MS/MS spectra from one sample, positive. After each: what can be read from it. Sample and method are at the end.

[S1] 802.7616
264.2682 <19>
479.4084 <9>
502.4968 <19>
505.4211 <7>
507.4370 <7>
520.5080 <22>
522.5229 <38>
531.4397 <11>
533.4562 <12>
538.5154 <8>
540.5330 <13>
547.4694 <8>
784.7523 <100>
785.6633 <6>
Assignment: Ion C52H100NO4+, likely [M+H]+ of C52H99NO4; structure open. Observed at 9.6 min.
Annotated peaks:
- 264.2682 C18H34N+
- 479.4084 C30H55O4+
- 502.4968 C34H64NO+
- 505.4211 C32H57O4+
- 507.4370 C32H59O4+
- 520.5080 C34H66NO2+
- 522.5229 C34H68NO2+
- 533.4562 C34H61O4+
- 538.5154 C34H68NO3+
- 540.5330 C34H70NO3+
- 547.4694 C35H63O4+
- 784.7523 C52H98NO3+
Chance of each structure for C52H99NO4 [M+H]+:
- CCCCCCCCC=CCCCCCCCC(=O)OCC(NC(=O)CCCCCCCCCCCCCCC)C(O)C=CCCCCCCCCCCCCC: 37%
- CCCCCCCCC=CCCCCCCCC(=O)NC(COC(=O)CCCCCCCCCCCCCCC)C(O)C=CCCCCCCCCCCCCC: 6%
- something else: 57%

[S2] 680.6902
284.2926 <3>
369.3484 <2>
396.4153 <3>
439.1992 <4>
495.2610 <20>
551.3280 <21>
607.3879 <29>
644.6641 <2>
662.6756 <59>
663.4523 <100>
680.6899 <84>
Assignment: Composition C44H90NO3+; not identified further. Observed at 9.4 min.

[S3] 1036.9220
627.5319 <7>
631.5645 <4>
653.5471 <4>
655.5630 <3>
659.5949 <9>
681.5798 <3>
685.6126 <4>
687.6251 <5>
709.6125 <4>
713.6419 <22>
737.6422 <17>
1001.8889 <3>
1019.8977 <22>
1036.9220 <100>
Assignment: Ion formula probably C67H122NO6+. Observed at 11.2 min.
Annotated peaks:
- 627.5319 C41H71O4+
- 631.5645 C41H75O4+
- 653.5471 C43H73O4+
- 655.5630 C43H75O4+
- 659.5949 C43H79O4+
- 681.5798 C45H77O4+
- 685.6126 C45H81O4+
- 687.6251 C45H83O4+
- 709.6125 C47H81O4+
- 713.6419 C47H85O4+
- 737.6422 C49H85O4+
- 1001.8889 C67H117O5+
- 1019.8977 C67H119O6+
- 1036.9220 precursor

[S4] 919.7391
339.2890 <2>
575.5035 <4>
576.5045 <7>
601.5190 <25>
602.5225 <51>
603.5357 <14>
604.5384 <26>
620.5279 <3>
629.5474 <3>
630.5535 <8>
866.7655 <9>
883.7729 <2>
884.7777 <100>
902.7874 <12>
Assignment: Ion formula probably C57H100NaO7+. Another ion of the same compound would help confirm this. Observed at 9.5 min.

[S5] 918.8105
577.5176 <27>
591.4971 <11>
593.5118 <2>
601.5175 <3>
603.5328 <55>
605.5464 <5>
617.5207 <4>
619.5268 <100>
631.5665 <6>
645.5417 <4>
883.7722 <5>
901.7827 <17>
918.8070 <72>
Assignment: Ion formula probably C57H108NO7+. Observed at 9.8 min.
Annotated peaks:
- 577.5176 C37H69O4+
- 591.4971 C37H67O5+
- 603.5328 C39H71O4+
- 605.5464 C39H73O4+
- 619.5268 C39H71O5+
- 631.5665 C41H75O4+
- 645.5417 C41H73O5+
- 883.7722 C57H103O6+
- 901.7827 C57H105O7+
- 918.8070 precursor

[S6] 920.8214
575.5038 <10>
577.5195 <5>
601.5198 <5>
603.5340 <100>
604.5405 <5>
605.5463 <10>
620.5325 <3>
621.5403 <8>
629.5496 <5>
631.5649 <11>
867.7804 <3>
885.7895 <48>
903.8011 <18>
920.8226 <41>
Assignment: Ion formula probably C57H110NO7+. Observed at 9.6 min.
Annotated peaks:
- 575.5038 C37H67O4+
- 577.5195 C37H69O4+
- 603.5340 C39H71O4+
- 605.5463 C39H73O4+
- 621.5403 C39H73O5+
- 631.5649 C41H75O4+
- 885.7895 C57H105O6+
- 903.8011 C57H107O7+
- 920.8226 precursor

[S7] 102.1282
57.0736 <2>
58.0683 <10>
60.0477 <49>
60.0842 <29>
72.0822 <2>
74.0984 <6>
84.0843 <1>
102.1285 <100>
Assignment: Ion formula probably C6H16N+. May be an in-source fragment. Observed at 11.2 min.

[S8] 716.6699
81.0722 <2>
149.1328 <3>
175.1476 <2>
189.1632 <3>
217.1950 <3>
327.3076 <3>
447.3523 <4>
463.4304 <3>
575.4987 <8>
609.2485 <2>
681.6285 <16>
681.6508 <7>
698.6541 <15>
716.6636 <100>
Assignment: Small ions: 149.1328 C11H17+. Observed at 9.5 min.

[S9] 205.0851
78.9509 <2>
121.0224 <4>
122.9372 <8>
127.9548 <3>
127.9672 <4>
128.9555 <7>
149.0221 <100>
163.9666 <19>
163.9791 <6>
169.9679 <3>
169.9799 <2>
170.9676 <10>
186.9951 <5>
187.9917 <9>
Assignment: Likely Monobutyl phthalate, CCCCOC(=O)c1ccccc1C(=O)O or a close isomer (C12H14O4, [M+H-H2O]+). Likely class: Benzene and substituted derivatives. Observed at 11.0 min.
Annotated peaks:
- 149.0221 C8H5O3+
Chance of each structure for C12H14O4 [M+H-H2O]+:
- Monobutyl phthalate, CCCCOC(=O)c1ccccc1C(=O)O: 39%
- something else: 61%

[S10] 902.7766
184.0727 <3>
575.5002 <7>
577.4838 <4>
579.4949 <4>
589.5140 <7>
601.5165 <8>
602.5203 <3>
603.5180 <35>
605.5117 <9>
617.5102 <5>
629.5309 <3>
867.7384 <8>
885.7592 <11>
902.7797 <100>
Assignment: Ion C56H104NO7+, likely [M+NH4]+ of C56H100O7; structure open. Observed at 9.4 min.
Annotated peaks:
- 575.5002 C37H67O4+
- 577.4838 C36H65O5+
- 579.4949 C36H67O5+
- 601.5165 C39H69O4+
- 603.5180 C35H71O7+
- 605.5117 C38H69O5+
- 617.5102 C39H69O5+
- 629.5309 C37H73O7+
- 867.7384 C56H99O6+
- 885.7592 C56H101O7+
- 902.7797 precursor

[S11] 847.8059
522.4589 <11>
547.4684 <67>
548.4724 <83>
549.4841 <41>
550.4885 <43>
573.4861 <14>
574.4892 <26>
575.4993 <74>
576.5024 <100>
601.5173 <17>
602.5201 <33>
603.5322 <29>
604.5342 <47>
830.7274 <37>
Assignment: Ion formula probably C55H107O5+. A better scan would help confirm this. Some main peaks are unassigned, so the spectrum may be mixed. Observed at 10.1 min.

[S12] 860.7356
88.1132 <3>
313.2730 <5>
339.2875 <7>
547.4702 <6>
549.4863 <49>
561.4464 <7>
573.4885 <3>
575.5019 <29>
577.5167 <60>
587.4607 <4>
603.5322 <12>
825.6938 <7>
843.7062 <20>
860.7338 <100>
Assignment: Ion formula probably C53H98NO7+. Observed at 9.7 min.
Annotated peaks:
- 313.2730 C19H37O3+
- 339.2875 C21H39O3+
- 547.4702 C35H63O4+
- 549.4863 C35H65O4+
- 573.4885 C37H65O4+
- 575.5019 C37H67O4+
- 577.5167 C37H69O4+
- 603.5322 C39H71O4+
- 825.6938 C53H93O6+
- 843.7062 C53H95O7+
- 860.7338 precursor

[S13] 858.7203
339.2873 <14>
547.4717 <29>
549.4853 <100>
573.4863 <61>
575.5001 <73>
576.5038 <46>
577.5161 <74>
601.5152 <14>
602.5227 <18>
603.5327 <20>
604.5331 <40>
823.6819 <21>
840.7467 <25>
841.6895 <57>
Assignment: Ion formula probably C53H96NO7+. Observed at 9.5 min.
Annotated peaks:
- 339.2873 C21H39O3+
- 547.4717 C35H63O4+
- 549.4853 C35H65O4+
- 573.4863 C37H65O4+
- 575.5001 C37H67O4+
- 577.5161 C37H69O4+
- 601.5152 C39H69O4+
- 603.5327 C39H71O4+
- 604.5331 C38H70NO4+
- 823.6819 C53H91O6+
- 841.6895 C53H93O7+

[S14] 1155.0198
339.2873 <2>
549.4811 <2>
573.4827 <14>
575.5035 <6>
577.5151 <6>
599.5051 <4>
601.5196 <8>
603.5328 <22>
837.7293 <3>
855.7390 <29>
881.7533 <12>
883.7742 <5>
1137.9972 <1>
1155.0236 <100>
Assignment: Tentatively CCCCCC=CCC=CCCCCCCCC(=O)OCC(COC(=O)CCCCCCCC=CCC=CCCCCC)OC(=O)CCCC(CCCCCCCCCCCCC)OC(=O)CCCCCCCCCCCCCCC or a related isomer (C73H132O8, [M+NH4]+). Observed at 11.2 min.

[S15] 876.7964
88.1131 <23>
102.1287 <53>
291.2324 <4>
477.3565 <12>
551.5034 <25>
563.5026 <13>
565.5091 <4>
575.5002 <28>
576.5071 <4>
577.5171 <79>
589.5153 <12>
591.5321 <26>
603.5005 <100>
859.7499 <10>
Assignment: Ion formula probably C55H106NO6+. Observed at 9.9 min.
Annotated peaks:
- 291.2324 C19H31O2+
- 477.3565 C29H49O5+
- 551.5034 C35H67O4+
- 563.5026 C36H67O4+
- 575.5002 C37H67O4+
- 577.5171 C37H69O4+
- 589.5153 C38H69O4+
- 591.5321 C38H71O4+

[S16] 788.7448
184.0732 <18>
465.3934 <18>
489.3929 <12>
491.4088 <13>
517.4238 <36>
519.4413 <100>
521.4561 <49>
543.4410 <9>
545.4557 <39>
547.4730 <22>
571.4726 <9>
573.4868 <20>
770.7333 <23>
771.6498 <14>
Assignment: Ion formula probably C51H98NO4+. Observed at 9.5 min.
Annotated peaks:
- 465.3934 C29H53O4+
- 491.4088 C31H55O4+
- 519.4413 C33H59O4+
- 521.4561 C33H61O4+
- 547.4730 C35H63O4+
- 770.7333 C51H96NO3+

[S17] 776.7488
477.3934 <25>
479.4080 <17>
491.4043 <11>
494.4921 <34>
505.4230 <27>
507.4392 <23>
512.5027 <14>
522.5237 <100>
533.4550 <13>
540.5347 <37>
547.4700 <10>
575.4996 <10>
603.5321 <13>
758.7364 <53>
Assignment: Tentatively CCCCCCCCCCCCCC=CC(O)C(COC(=O)CCCCCCCCCCCCCCC)NC(=O)CCCCCCCCCCCCCCC or a related isomer (C50H97NO4, [M+H]+). A better scan would help confirm this. Observed at 9.5 min.
Annotated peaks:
- 479.4080 C30H55O4+
- 494.4921 C32H64NO2+
- 507.4392 C32H59O4+
- 512.5027 C32H66NO3+
- 522.5237 C34H68NO2+
- 540.5347 C34H70NO3+
- 758.7364 C50H96NO3+
Chance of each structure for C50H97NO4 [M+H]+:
- CCCCCCCCCCCCCC=CC(O)C(COC(=O)CCCCCCCCCCCCCCC)NC(=O)CCCCCCCCCCCCCCC: 58%
- CCCCCCCCCCCCCC=CC(O)C(CO)N(C(=O)CCCCCCCCCCCCCCC)C(=O)CCCCCCCCCCCCCCC: 3%
- something else: 39%

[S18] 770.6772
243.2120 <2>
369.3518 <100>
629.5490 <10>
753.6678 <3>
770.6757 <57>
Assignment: A weak lead: CE 26:6, C53H84O2, [M+NH4]+. Observed at 11.0 min.
Annotated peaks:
- 369.3518 C27H45+
- 770.6757 precursor

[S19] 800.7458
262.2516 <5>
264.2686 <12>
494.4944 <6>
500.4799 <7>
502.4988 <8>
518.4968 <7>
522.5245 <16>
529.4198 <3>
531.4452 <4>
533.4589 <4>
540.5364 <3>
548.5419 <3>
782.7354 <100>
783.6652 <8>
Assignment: Ion C52H98NO4+, likely [M+H]+ of C52H97NO4; structure open. Observed at 9.5 min.
Annotated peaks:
- 262.2516 C18H32N+
- 264.2686 C18H34N+
- 494.4944 C32H64NO2+
- 502.4988 C34H64NO+
- 518.4968 C34H64NO2+
- 522.5245 C34H68NO2+
- 782.7354 C52H96NO3+
Chance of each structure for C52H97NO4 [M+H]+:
- CCCCCC=CCC=CCCCCCCCC(=O)OCC(NC(=O)CCCCCCCCCCCCCCC)C(O)C=CCCCCCCCCCCCCC (in silico): 8%
- CCCCCC=CCC=CCCCCCCCC(=O)NC(COC(=O)CCCCCCCCCCCCCCC)C(O)C=CCCCCCCCCCCCCC (in silico): 3%
- something else: 89%

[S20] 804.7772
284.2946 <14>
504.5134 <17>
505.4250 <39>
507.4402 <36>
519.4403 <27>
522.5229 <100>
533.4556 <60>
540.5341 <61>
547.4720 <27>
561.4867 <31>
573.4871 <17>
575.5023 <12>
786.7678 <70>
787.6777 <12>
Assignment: Ion formula probably C52H102NO4+. Observed at 9.8 min.
Annotated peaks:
- 284.2946 C18H38NO+
- 504.5134 C34H66NO+
- 507.4402 C32H59O4+
- 522.5229 C34H68NO2+
- 540.5341 C34H70NO3+
- 786.7678 C52H100NO3+
Chance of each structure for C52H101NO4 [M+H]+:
- CCCCCCCCC=CCCCCCCCC(=O)OCC(NC(=O)CCCCCCCCCCCCCCC)C(O)CCCCCCCCCCCCCCC (in silico): 14%
- something else: 86%

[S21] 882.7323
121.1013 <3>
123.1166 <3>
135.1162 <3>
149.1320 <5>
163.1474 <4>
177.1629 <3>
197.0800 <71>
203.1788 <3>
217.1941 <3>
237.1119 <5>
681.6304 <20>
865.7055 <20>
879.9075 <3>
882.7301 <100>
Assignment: Ion C59H96NO4+, likely [M+NH4]+ of C59H92O4; structure open. Observed at 9.6 min.
Annotated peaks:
- 123.1166 C9H15+
- 135.1162 C10H15+
- 149.1320 C11H17+
- 163.1474 C12H19+
- 177.1629 C13H21+
- 197.0800 C10H13O4+
- 203.1788 C15H23+
- 217.1941 C16H25+
- 237.1119 C13H17O4+
- 681.6304 C50H81+
- 865.7055 C59H93O4+
- 882.7301 precursor
Chance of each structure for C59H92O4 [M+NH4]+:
- Ubiquinol, COc1c(O)c(C)c(CC=C(C)CCC=C(C)CCC=C(C)CCC=C(C)CCC=C(C)CCC=C(C)CCC=C(C)CCC=C(C)CCC=C(C)CCC=C(C)C)c(O)c1OC: 45%
- COc1c(O)c(C)c2c(c1OC)OC(C)(CCC=C(C)CCC=C(C)CCC=C(C)CCC=C(C)CCC=C(C)CCC=C(C)CCC=C(C)CCC=C(C)CCC=C(C)C)CC2: 12%
- something else: 43%

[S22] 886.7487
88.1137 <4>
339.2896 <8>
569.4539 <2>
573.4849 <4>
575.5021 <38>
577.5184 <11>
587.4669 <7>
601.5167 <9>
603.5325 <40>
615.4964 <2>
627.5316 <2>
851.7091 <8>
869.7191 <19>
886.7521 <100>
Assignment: Neutral losses: NH3 to 869.7191, H2O + NH3 to 851.7091. Observed at 9.8 min.

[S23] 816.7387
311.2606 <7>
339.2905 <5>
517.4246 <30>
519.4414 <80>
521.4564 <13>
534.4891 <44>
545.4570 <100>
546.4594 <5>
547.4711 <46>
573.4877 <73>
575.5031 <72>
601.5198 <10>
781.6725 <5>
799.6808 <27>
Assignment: Ion formula probably C52H98NO5+. Observed at 9.6 min.
Annotated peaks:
- 339.2905 C21H39O3+
- 517.4246 C33H57O4+
- 519.4414 C33H59O4+
- 521.4564 C33H61O4+
- 534.4891 C34H64NO3+
- 545.4570 C35H61O4+
- 547.4711 C35H63O4+
- 573.4877 C37H65O4+
- 575.5031 C37H67O4+
- 601.5198 C39H69O4+

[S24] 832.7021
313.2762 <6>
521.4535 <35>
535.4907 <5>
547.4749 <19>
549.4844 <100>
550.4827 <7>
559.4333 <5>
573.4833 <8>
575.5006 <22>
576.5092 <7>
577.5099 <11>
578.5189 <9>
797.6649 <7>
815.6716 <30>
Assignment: Ion formula probably C51H94NO7+. Observed at 9.4 min.
Annotated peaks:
- 521.4535 C33H61O4+
- 547.4749 C35H63O4+
- 549.4844 C35H65O4+
- 550.4827 C34H64NO4+
- 559.4333 C35H59O5+
- 573.4833 C37H65O4+
- 575.5006 C37H67O4+
- 578.5189 C36H68NO4+
- 797.6649 C51H89O6+
- 815.6716 C51H91O7+

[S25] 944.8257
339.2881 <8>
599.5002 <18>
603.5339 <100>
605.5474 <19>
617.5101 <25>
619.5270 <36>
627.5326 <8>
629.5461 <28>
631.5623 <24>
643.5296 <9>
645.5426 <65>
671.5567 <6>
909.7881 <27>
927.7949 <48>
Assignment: Ion C59H110NO7+, likely [M+NH4]+ of C59H106O7; structure open. Likely class: Glycerolipids. Observed at 9.9 min.
Annotated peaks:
- 339.2881 C21H39O3+
- 599.5002 C39H67O4+
- 603.5339 C39H71O4+
- 605.5474 C39H73O4+
- 617.5101 C39H69O5+
- 619.5270 C39H71O5+
- 627.5326 C41H71O4+
- 629.5461 C41H73O4+
- 631.5623 C41H75O4+
- 643.5296 C41H71O5+
- 645.5426 C41H73O5+
- 671.5567 C43H75O5+
- 909.7881 C59H105O6+
- 927.7949 C59H107O7+

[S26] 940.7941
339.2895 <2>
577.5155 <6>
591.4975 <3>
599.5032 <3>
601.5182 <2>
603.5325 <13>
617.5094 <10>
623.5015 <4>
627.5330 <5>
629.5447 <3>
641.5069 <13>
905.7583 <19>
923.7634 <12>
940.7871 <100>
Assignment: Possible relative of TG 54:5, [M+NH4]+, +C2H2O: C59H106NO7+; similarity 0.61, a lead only. Neutral losses: H2O + NH3 to 905.7583. Observed at 9.6 min.

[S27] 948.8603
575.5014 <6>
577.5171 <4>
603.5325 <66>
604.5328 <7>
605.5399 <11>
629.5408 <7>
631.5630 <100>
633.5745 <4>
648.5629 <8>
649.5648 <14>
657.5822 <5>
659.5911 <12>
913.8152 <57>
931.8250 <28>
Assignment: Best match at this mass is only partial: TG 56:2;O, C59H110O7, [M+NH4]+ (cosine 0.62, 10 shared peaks). Observed at 9.9 min.

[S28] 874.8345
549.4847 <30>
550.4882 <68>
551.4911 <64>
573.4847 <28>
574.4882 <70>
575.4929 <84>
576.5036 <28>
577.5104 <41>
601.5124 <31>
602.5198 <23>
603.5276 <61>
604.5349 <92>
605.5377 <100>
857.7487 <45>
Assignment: Ion formula probably C57H109O5+. The selected precursor is its M+1 isotope peak. Observed at 10.3 min.

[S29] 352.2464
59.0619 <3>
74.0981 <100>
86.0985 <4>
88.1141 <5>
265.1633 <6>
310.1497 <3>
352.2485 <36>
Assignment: Ion formula probably C20H34NO4+. A better scan would help confirm this. Observed at 11.1 min.

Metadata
Organism or sample type: Homo sapiens
Study design: Lipidomics of HuH-7_Lok liver cell lines with stable overexpression or shRNA knockdown of NAFLD-associated genes such as PNPLA3, GCKR, PPP1R3B and TM6SF2. All cells were loaded with oleate-BSA before collection. The design compares modified lines with vector or non-targeting controls.
Medium: delipidated serum DMEM
Dose: 200 µM oleate for 24 h
Strain: HuH-7_Lok
Treatment: BSA-oleate
Genotype: non-targeting shRNA control
Material: HuH-7_Lok liver cell line cells
Dataset: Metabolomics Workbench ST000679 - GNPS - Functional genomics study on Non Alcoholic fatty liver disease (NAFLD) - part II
